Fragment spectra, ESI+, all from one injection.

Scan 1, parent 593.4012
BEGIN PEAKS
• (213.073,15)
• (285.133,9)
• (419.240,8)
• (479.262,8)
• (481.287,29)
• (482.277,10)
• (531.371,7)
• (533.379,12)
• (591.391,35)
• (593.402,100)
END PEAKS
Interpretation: Best ion formula, uncertain: C32H58NaO8+. This scan alone may not settle the call. RT = 9.6 min

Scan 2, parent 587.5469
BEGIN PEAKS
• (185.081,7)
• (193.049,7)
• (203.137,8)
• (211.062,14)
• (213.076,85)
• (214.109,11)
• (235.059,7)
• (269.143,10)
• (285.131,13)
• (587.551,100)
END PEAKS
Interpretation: Composition C36H72N2NaO2+; not identified further. This ion alone may not settle the call. RT = 9.6 min

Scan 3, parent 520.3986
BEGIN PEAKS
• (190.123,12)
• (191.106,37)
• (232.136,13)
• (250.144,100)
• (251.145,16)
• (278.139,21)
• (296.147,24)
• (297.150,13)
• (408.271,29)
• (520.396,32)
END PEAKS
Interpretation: Best ion formula, uncertain: C31H54NO5+. This scan alone may not settle the call. RT = 9.6 min.
Peak formulas, by exact mass: m/z 190.123 C12H16NO+ | m/z 191.106 C12H15O2+ | m/z 250.144 C14H20NO3+ | m/z 278.139 C15H20NO4+ | m/z 520.396 C31H54NO5+ precursor

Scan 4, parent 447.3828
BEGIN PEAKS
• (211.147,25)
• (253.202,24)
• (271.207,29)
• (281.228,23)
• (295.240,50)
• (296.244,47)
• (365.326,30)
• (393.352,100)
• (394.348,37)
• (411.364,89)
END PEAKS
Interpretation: C29H51O3+; most likely C29H50O3 as [M+H]+. No structure assigned. Some main peaks are unassigned, so the spectrum may be mixed. RT = 9.6 min

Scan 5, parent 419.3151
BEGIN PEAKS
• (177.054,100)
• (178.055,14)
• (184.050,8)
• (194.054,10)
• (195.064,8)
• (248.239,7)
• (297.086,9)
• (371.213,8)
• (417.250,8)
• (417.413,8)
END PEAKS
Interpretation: Best ion formula, uncertain: C26H43O4+. RT = 9.6 min.
Peak formulas, by exact mass: m/z 177.054 C10H9O3+ | m/z 195.064 C10H11O4+
Ranked candidates for C26H42O4 [M+H]+: 17% hexadecyl (E)-3-(4-hydroxy-3-methoxyphenyl)prop-2-enoate, CCCCCCCCCCCCCCCCOC(=O)C=Cc1ccc(O)c(OC)c1 | 3% hexadecyl (E)-3-(3-hydroxy-4-methoxyphenyl)prop-2-enoate, CCCCCCCCCCCCCCCCOC(=O)C=Cc1ccc(OC)c(O)c1 (in silico) | 80% none of these

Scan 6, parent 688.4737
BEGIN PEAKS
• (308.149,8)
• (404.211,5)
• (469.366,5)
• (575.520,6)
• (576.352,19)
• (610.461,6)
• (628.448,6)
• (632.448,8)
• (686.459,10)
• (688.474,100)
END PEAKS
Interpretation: Best ion formula, uncertain: C38H67NNaO8+. This scan alone may not settle the call. RT = 9.6 min

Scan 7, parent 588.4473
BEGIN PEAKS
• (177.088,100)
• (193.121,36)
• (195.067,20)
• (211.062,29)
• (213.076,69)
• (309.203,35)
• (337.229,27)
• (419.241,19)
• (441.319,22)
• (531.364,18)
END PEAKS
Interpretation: Best ion formula, uncertain: C32H62NO8+. This ion alone may not settle the call. RT = 9.6 min

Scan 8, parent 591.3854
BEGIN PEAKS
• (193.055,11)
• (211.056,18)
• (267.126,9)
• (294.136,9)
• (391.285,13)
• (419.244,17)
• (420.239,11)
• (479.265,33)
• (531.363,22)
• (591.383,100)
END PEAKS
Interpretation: Best ion formula, uncertain: C32H56NaO8+. This scan alone may not settle the call. RT = 9.7 min

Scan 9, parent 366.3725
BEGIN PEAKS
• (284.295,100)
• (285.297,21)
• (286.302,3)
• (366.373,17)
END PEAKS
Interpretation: [M+H]+ of C24H47NO; a weak lead is N-cyclohexyloctadecanamide, CCCCCCCCCCCCCCCCCC(=O)NC1CCCCC1 or something close to it. RT = 9.7 min.
Peak formulas, by exact mass: m/z 284.295 C18H38NO+ (loss of C6H10) | m/z 366.373 C24H48NO+ precursor
Ranked candidates for C24H47NO [M+H]+: 66% N-cyclohexyloctadecanamide, CCCCCCCCCCCCCCCCCC(=O)NC1CCCCC1 | 34% none of these

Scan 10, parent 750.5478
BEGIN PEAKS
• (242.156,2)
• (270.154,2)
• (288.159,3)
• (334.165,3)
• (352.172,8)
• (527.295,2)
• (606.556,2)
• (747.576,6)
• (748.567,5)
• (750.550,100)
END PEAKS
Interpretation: Composition C41H77NNaO9+; not identified further. This ion alone may not settle the call. RT = 9.7 min

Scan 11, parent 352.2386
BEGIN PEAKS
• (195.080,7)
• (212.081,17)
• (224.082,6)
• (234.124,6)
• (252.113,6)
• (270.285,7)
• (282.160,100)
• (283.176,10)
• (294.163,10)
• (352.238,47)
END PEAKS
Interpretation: [M+H]+ of C22H29N3O; a weak lead is CCC(C)(C)c1cc(-n2nc3ccccc3n2)c(O)c(C(C)(C)CC)c1 or something close to it. Likely class: Azoles. RT = 9.7 min.
Peak formulas, by exact mass: m/z 195.080 C14H11O+ (loss of C8H19N3) | m/z 212.081 C12H10N3O+ (loss of C10H20) | m/z 224.082 C13H10N3O+ (loss of C9H20) | m/z 252.113 C15H14N3O+ (loss of C7H16) | m/z 282.160 C17H20N3O+ (loss of C5H10) | m/z 352.238 C22H30N3O+ precursor
Ranked candidates for C22H29N3O [M+H]+: 31% CCC(C)(C)c1cc(-n2nc3ccccc3n2)c(O)c(C(C)(C)CC)c1 | 69% none of these

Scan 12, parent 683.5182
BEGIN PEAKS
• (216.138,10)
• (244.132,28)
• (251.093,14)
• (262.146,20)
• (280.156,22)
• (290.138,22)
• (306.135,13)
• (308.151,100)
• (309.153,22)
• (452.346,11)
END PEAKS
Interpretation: Best ion formula, uncertain: C38H71N2O8+. This ion alone may not settle the call. RT = 9.7 min.
Peak formulas, by exact mass: m/z 216.138 C14H18NO+ | m/z 244.132 C15H18NO2+ | m/z 251.093 C16H13NO2+• | m/z 262.146 C18H18N2+• | m/z 280.156 C18H20N2O+• | m/z 290.138 C16H20NO4+ | m/z 306.135 C16H20NO5+ | m/z 308.151 C19H20N2O2+•

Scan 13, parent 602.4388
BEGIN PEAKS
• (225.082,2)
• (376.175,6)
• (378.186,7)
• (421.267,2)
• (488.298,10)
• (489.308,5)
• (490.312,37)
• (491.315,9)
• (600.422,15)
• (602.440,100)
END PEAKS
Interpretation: Best ion formula, uncertain: C34H61NNaO6+. This scan alone may not settle the call. RT = 9.8 min.
Peak formulas, by exact mass: m/z 488.298 C26H43NNaO6+ (loss of C8H18) | m/z 489.308 C26H44NNaO6+• | m/z 490.312 C26H45NNaO6+ (loss of C8H16) | m/z 602.440 C34H61NNaO6+ precursor

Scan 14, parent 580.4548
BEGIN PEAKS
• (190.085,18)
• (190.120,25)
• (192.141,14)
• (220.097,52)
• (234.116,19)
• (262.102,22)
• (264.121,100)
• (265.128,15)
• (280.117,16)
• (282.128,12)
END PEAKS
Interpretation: Best ion formula, uncertain: C34H62NO6+. This ion alone may not settle the call. RT = 9.8 min

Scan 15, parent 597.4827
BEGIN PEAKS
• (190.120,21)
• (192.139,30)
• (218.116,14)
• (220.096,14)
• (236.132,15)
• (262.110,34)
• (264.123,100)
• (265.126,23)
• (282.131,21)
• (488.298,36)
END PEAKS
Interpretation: Best ion formula, uncertain: C34H65N2O6+. This ion alone may not settle the call. RT = 9.8 min.
Peak formulas, by exact mass: m/z 192.139 C12H18NO+ | m/z 218.116 C13H16NO2+ | m/z 220.096 C12H14NO3+ | m/z 264.123 C14H18NO4+

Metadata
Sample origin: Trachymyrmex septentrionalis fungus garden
Acquired on: maXis
Material: fungus garden
Method: C18 reversed phase, ESI, maXis Q-TOF
Extract: dichloromethane/methanol
Title: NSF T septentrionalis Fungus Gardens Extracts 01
